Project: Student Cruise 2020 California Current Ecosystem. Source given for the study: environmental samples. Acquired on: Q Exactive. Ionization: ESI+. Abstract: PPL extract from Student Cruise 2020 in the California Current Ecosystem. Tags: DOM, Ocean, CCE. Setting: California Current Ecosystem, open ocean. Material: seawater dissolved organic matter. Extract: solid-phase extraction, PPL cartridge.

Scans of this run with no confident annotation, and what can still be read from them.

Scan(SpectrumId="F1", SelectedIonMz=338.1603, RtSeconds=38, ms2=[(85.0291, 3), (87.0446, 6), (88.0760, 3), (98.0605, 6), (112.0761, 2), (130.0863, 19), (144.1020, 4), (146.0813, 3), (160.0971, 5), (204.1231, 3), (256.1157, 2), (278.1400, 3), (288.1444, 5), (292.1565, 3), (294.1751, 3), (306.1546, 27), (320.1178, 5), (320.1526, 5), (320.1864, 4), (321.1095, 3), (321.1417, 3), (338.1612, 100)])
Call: Neutral losses: C2H4O2 to 278.1400. Fragments with one fitting formula: 130.0863 C6H12NO2+, 98.0605 C5H8NO+, 87.0446 C4H7O2+.

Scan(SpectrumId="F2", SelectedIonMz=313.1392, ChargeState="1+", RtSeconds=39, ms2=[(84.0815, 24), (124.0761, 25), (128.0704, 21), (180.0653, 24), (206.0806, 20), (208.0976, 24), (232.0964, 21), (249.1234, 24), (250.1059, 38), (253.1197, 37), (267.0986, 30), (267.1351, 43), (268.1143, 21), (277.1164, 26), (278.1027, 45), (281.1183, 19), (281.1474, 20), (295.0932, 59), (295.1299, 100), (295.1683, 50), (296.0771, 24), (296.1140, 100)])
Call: Neutral losses: NH3 to 296.1140, H2O to 295.1299, H2O + NH3 to 278.1027, CH2O2 to 267.1351. Fragments with one fitting formula: 124.0761 C7H10NO+, 84.0815 C5H10N+. Commonly read as 84.0815 (lysine or pipecolate immonium), though other structures fit.

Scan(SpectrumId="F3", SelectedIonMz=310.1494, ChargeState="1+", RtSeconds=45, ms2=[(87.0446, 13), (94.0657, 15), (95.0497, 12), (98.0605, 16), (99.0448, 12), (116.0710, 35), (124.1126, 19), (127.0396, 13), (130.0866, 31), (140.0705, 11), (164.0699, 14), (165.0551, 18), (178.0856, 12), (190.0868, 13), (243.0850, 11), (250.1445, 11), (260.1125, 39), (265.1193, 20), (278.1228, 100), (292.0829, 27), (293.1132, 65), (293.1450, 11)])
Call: Ion C12H24NO8+, likely [M+H]+ of C12H23NO8; structure open.

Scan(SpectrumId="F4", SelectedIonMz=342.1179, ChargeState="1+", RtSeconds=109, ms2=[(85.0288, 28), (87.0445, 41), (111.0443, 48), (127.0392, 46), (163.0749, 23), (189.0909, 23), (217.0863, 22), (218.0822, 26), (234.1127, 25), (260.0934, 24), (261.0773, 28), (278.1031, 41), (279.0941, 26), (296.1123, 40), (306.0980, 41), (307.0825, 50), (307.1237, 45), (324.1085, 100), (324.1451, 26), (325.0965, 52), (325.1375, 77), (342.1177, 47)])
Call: Ion C15H20NO8+, likely [M+H]+ of C15H19NO8; structure open. Estimated probability 0.85.

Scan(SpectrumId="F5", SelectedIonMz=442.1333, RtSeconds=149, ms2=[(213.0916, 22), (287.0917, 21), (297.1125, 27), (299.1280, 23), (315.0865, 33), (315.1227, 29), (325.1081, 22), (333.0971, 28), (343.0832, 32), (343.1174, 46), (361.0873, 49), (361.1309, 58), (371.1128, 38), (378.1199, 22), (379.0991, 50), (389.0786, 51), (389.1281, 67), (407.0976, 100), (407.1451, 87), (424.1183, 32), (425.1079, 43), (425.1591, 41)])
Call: Neutral losses: NH3 to 425.1079, H2O + NH3 to 407.0976, CH2O2 + H2O to 378.1199.

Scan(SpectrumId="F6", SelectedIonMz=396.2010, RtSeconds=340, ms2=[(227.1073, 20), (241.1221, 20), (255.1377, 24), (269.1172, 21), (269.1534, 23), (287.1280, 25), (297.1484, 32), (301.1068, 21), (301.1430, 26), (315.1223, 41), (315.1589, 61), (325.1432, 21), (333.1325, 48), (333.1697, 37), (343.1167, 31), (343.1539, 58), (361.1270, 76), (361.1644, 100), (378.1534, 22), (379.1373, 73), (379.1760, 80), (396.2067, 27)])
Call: Ion C20H30NO7+, likely [M+NH4]+ of C20H26O7; structure open.

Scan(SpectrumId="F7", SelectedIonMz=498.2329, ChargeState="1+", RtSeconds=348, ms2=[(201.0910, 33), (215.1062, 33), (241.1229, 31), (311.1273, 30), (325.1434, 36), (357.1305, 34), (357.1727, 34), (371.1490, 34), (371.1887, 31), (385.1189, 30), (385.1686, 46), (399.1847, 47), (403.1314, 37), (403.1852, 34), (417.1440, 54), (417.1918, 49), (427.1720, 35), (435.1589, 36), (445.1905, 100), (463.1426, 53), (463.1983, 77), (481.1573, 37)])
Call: Best ion formula, uncertain: C24H36NO10+. The call may need more than this one scan.

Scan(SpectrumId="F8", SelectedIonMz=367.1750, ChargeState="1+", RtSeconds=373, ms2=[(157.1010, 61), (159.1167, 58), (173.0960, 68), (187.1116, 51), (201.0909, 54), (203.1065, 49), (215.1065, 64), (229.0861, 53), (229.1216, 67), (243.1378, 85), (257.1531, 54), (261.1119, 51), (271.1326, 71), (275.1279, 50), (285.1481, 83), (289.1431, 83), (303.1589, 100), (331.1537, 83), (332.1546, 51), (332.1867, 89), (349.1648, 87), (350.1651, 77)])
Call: Ion C19H27O7+, likely [M+H]+ of C19H26O7; structure open. Estimated probability 0.96.

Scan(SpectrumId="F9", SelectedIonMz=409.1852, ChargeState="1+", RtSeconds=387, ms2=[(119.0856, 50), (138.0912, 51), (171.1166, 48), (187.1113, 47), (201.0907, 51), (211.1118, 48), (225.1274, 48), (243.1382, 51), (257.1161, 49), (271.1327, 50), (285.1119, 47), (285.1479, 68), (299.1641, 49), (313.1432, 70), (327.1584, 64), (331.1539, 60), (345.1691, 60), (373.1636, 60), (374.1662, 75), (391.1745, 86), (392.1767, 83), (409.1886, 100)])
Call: The ion is C21H29O8+.

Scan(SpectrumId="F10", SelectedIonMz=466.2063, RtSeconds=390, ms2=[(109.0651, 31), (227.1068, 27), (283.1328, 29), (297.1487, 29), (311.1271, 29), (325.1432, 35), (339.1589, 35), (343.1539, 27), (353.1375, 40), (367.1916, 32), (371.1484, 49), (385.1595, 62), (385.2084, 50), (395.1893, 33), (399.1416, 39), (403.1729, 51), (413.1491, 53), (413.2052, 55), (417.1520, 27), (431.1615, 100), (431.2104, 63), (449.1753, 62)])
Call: The ion is C23H32NO9+.

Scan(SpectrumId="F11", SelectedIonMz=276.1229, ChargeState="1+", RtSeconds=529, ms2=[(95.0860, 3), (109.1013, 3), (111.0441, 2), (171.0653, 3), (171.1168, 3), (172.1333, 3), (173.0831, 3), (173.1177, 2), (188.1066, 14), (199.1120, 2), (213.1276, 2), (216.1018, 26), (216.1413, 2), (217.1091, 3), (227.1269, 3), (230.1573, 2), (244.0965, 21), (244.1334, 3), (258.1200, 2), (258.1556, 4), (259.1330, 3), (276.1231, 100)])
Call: The ion is C15H18NO4+.

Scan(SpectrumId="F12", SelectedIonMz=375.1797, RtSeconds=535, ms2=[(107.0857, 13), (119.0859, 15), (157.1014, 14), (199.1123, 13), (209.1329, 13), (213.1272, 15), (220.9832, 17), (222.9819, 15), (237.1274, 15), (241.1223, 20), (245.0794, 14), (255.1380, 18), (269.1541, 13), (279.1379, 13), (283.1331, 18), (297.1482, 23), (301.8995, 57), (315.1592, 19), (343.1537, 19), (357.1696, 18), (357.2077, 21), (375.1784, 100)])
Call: Neutral losses: H2O to 357.1696, C2H4O2 to 315.1592, C6H10O5 to 213.1272. Fragments with one fitting formula: 157.1014 C12H13+, 119.0859 C9H11+, 107.0857 C8H11+.

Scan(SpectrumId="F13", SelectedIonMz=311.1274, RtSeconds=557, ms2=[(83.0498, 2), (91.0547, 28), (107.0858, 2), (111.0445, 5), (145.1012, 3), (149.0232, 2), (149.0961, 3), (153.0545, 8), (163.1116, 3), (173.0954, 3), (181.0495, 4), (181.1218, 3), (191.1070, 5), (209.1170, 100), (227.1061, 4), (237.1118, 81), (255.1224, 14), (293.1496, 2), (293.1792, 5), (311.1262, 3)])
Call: Best ion formula, uncertain: C19H19O4+.

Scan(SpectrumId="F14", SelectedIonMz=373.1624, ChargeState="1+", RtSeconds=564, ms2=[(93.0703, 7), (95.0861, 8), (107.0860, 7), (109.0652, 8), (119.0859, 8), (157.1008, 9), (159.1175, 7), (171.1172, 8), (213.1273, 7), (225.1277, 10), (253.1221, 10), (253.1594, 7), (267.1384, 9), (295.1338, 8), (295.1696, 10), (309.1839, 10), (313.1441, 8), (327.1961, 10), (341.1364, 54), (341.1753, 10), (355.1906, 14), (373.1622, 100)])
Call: Best ion formula, uncertain: C19H26NaO6+. This ion alone may not settle the call. Estimated probability 0.63.

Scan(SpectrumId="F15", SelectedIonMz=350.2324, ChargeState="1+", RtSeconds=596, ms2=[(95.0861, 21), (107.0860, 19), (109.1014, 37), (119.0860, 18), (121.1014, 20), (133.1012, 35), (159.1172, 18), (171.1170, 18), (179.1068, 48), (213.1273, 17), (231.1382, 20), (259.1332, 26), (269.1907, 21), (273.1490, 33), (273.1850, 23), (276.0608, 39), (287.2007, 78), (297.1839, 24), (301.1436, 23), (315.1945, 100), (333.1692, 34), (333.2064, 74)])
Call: Ion C20H32NO4+, likely [M+NH4]+ of C20H28O4; structure open. Estimated probability 0.96.

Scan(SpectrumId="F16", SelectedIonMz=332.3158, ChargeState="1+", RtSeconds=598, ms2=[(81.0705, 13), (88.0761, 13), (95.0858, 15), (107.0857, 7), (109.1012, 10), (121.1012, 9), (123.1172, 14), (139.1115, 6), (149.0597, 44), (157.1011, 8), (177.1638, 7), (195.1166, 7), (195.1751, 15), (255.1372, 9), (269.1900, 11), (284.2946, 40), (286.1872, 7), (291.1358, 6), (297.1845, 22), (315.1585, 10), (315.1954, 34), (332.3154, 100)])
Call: The ion is C19H42NO3+. A better scan would help confirm this.

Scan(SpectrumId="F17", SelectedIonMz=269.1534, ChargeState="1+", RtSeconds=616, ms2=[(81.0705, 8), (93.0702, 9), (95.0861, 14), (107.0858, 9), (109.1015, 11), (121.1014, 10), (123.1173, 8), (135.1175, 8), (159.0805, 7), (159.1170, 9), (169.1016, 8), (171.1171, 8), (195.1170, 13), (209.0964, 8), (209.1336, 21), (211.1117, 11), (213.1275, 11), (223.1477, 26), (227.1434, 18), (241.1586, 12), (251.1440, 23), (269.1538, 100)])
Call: The ion is C18H21O2+. Estimated probability 1.00.

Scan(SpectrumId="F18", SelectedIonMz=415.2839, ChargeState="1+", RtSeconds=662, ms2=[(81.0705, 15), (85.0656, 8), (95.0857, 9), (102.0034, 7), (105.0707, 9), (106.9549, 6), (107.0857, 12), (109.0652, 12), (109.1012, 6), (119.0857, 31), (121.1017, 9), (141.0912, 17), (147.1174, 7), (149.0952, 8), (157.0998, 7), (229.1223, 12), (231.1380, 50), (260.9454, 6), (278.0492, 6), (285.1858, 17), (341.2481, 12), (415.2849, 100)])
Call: Best ion formula, uncertain: C26H39O4+. Estimated probability 0.78.
